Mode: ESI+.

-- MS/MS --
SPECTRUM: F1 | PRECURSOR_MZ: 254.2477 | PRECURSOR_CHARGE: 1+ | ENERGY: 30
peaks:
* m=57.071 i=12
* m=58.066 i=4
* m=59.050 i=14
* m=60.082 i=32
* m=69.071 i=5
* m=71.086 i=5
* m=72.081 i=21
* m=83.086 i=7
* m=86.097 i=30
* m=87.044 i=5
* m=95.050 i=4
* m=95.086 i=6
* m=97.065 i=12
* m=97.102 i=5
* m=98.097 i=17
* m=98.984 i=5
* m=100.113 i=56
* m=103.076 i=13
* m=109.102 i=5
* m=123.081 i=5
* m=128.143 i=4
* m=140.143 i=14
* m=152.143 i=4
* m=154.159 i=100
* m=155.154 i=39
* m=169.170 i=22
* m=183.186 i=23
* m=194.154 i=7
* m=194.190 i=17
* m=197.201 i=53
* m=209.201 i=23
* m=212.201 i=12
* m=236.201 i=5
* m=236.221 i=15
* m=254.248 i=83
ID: Ion formula probably C16H32NO+. Estimated probability 0.53. The spectrum may be mixed. Observed at 31.5 min.
Peak formulas, by exact mass: m/z 57.071 C4H9+ | m/z 58.066 C3H8N+ | m/z 59.050 C3H7O+ | m/z 60.082 C3H10N+ | m/z 69.071 C5H9+ | m/z 71.086 C5H11+ | m/z 72.081 C4H10N+ | m/z 83.086 C6H11+ | m/z 86.097 C5H12N+ | m/z 95.050 C6H7O+ | m/z 95.086 C7H11+ | m/z 97.065 C6H9O+ | m/z 97.102 C7H13+ | m/z 98.097 C6H12N+ | m/z 100.113 C6H14N+ | m/z 109.102 C8H13+ | m/z 123.081 C8H11O+ | m/z 128.143 C8H18N+ | m/z 140.143 C9H18N+ | m/z 152.143 C10H18N+ | m/z 154.159 C10H20N+ | m/z 194.190 C13H24N+ (C3H8O lost) | m/z 212.201 C13H26NO+ (C3H6 lost) | m/z 254.248 C16H32NO+ precursor

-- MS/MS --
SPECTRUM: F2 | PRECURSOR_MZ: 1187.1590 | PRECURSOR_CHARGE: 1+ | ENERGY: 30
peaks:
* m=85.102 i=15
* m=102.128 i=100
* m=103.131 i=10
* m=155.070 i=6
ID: Fragments with one fitting formula: 155.070 C8H11O3+, 102.128 C6H16N+, 85.102 C6H13+. Formula: undetermined. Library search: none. Observed at 31.3 min.

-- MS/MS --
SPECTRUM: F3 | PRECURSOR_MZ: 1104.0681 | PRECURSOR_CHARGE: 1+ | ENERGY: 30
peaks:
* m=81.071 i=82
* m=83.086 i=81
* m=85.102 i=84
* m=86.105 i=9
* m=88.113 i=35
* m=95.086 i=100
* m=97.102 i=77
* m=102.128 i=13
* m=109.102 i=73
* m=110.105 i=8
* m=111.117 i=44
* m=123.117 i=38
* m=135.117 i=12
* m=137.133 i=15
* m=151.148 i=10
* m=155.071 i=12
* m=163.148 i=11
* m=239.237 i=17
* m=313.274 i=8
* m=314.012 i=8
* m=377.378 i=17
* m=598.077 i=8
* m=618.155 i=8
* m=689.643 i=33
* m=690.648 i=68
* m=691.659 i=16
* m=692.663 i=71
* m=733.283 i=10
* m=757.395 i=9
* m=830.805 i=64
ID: Composition C71H140NO6+; not identified further. The selected precursor is its M+1 isotope peak. Estimated probability 0.95. Observed at 31.3 min.

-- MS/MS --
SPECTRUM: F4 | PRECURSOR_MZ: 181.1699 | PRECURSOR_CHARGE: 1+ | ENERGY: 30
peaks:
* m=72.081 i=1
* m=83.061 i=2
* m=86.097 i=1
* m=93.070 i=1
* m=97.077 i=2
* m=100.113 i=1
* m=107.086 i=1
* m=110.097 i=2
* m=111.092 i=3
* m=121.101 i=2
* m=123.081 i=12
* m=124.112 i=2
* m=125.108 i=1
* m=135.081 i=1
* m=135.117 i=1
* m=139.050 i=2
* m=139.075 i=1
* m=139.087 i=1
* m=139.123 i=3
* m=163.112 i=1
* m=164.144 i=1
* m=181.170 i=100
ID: Ion formula probably C11H21N2+. The call may need more than this one scan. Estimated probability 0.78. Observed at 31.4 min.
Peak formulas, by exact mass: m/z 72.081 C4H10N+ | m/z 83.061 C4H7N2+ (C7H14 lost) | m/z 86.097 C5H12N+ (C6H9N lost) | m/z 93.070 C7H9+ (C4H12N2 lost) | m/z 97.077 C5H9N2+ (C6H12 lost) | m/z 100.113 C6H14N+ (C5H7N lost) | m/z 107.086 C8H11+ (C3H10N2 lost) | m/z 110.097 C7H12N+ (C4H9N lost) | m/z 111.092 C6H11N2+ (C5H10 lost) | m/z 121.101 C9H13+ (C2H8N2 lost) | m/z 124.112 C8H14N+ (C3H7N lost) | m/z 125.108 C7H13N2+ (C4H8 lost) | m/z 135.117 C10H15+ (CH6N2 lost) | m/z 139.123 C8H15N2+ (C3H6 lost) | m/z 164.144 C11H18N+ (NH3 lost) | m/z 181.170 C11H21N2+ precursor

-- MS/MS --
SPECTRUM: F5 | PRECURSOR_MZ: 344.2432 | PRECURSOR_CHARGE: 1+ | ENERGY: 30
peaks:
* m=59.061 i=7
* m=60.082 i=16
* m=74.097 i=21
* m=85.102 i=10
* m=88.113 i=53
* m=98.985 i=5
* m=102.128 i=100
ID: Ion formula probably C18H34NO5+. Estimated probability 0.81. Observed at 31.5 min.
Peak formulas, by exact mass: m/z 60.082 C3H10N+ | m/z 74.097 C4H12N+ | m/z 85.102 C6H13+ | m/z 88.113 C5H14N+ | m/z 102.128 C6H16N+

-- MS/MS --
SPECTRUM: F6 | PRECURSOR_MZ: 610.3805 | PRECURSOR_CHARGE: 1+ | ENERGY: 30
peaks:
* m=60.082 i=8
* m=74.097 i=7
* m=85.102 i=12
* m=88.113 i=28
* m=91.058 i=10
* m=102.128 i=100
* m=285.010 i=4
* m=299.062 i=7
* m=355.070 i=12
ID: Candidate ion formulas, none certain: C29H56NO12+, score 0.64. Under C29H56NO12+: fragments: 299.062 C9H15O11+, 285.010 C7H9O12+, 85.102 C6H13+. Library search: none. Observed at 31.5 min.

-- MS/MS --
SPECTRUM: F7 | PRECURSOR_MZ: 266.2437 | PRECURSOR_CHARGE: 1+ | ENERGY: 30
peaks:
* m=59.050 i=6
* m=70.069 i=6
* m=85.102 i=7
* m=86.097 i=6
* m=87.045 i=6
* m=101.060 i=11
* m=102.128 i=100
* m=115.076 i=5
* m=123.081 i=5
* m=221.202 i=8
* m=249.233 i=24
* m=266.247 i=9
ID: Fragments with one fitting formula: 102.128 C6H16N+, 59.050 C3H7O+. Formula: undetermined. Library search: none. Observed at 31.4 min.

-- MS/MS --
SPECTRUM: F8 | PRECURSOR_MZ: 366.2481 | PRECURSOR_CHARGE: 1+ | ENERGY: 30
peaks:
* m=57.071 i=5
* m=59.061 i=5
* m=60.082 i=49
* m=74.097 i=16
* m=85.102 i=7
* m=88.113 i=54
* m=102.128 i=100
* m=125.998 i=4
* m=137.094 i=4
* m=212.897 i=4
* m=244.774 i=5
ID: Ion formula probably C17H36NO7+. Estimated probability 0.79. Observed at 31.5 min.
Peak formulas, by exact mass: m/z 57.071 C4H9+ | m/z 85.102 C6H13+

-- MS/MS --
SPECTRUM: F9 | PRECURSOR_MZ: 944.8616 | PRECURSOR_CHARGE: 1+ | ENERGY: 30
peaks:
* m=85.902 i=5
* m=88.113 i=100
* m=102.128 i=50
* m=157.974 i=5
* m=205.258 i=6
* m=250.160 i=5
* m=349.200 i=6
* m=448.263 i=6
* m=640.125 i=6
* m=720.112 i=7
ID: Fragments with one fitting formula: 102.128 C6H16N+, 88.113 C5H14N+. Formula: undetermined. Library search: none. Observed at 31.3 min.

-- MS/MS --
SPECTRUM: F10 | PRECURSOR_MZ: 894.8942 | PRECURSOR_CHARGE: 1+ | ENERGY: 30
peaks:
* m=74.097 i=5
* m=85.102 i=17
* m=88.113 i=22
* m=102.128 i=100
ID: Fragments with one fitting formula: 102.128 C6H16N+, 88.113 C5H14N+, 85.102 C6H13+. Formula: undetermined. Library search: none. Observed at 31.4 min.

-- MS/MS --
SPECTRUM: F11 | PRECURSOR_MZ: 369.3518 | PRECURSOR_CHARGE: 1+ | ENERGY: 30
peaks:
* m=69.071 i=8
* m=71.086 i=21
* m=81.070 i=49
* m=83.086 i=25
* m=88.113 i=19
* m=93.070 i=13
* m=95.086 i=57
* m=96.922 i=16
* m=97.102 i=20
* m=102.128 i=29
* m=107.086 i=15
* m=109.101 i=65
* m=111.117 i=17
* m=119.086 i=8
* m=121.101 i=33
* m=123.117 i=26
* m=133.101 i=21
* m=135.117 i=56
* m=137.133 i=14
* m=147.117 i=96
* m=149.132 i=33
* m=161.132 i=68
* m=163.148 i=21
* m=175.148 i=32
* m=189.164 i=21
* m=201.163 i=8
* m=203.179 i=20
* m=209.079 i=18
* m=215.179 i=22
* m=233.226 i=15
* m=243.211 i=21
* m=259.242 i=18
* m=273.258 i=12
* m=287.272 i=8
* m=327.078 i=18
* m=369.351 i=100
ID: [M+H-2H2O]+ of C27H48O2; a weak lead is 5-beta-cholestan-3-beta,6-beta-diol, CC(C)CCCC(C)C1CCC2C3CC(O)C4CC(O)CCC4(C)C3CCC12C or something close to it. Estimated probability 0.67. Observed at 31.4 min.
Candidates, with the chance of each: 0.30 Cholesterol, CC(C)CCCC(C)C1CCC2C3CC=C4CC(O)CCC4(C)C3CCC12C as [M+H-H2O]+ | 0.05 5-beta-cholestan-3-beta,6-beta-diol, CC(C)CCCC(C)C1CCC2C3CC(O)C4CC(O)CCC4(C)C3CCC12C as [M+H-2H2O]+ | 0.65 something else
Peak formulas, by exact mass: m/z 69.071 C5H9+ | m/z 71.086 C5H11+ | m/z 81.070 C6H9+ | m/z 83.086 C6H11+ | m/z 93.070 C7H9+ | m/z 95.086 C7H11+ | m/z 97.102 C7H13+ | m/z 107.086 C8H11+ | m/z 109.101 C8H13+ | m/z 111.117 C8H15+ | m/z 119.086 C9H11+ | m/z 121.101 C9H13+ | m/z 123.117 C9H15+ | m/z 133.101 C10H13+ | m/z 135.117 C10H15+ | m/z 137.133 C10H17+ | m/z 147.117 C11H15+ | m/z 149.132 C11H17+ | m/z 161.132 C12H17+ | m/z 163.148 C12H19+ | m/z 175.148 C13H19+ | m/z 189.164 C14H21+ | m/z 201.163 C15H21+ | m/z 203.179 C15H23+ | m/z 215.179 C16H23+ | m/z 233.226 C17H29+ | m/z 243.211 C18H27+ | m/z 259.242 C19H31+ | m/z 273.258 C20H33+ (C7H12 lost) | m/z 287.272 C21H35+ (C6H10 lost) | m/z 369.351 C27H45+ precursor

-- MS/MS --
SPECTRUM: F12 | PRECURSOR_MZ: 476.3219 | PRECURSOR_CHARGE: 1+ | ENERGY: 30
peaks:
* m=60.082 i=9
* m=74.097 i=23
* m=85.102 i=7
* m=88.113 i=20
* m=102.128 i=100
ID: Fragments with one fitting formula: 102.128 C6H16N+, 88.113 C5H14N+, 85.102 C6H13+, 74.097 C4H12N+, 60.082 C3H10N+. Candidate ion formulas, none certain: C24H46NO8+, score 0.85. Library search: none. Observed at 31.5 min.

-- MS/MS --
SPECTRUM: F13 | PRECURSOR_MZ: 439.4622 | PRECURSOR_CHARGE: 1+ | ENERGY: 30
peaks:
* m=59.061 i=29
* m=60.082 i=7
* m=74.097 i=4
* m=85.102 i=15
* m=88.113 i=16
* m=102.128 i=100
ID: Fragments with one fitting formula: 102.128 C6H16N+, 88.113 C5H14N+, 85.102 C6H13+. Formula: undetermined. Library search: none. Observed at 31.4 min.

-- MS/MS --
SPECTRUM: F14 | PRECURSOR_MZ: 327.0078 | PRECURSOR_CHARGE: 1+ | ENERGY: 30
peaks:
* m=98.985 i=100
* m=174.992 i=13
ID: Ion formula probably C9H19Cl3O4P+. Observed at 31.4 min.

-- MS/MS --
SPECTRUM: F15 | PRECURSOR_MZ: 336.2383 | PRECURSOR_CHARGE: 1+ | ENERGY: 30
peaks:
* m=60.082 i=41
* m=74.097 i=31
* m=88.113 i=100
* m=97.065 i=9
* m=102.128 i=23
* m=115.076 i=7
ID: Ion formula probably C16H34NO6+. Estimated probability 0.60. Observed at 31.5 min.
Peak formulas, by exact mass: m/z 97.065 C6H9O+ | m/z 115.076 C6H11O2+

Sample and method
Organism or sample type: Homo sapiens
MS platform: Thermo Q Exactive Orbitrap
Strain: MiaPaCa-2
Material: pancreatic cancer cells
Extract: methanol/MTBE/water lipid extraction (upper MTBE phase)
This injection: chromatography: Reversed phase; Cadenza CD-C18 HPLC column (3.0 μm) 2.0 mm i.d. x 150 mm length (Imtakt, CD025)
Data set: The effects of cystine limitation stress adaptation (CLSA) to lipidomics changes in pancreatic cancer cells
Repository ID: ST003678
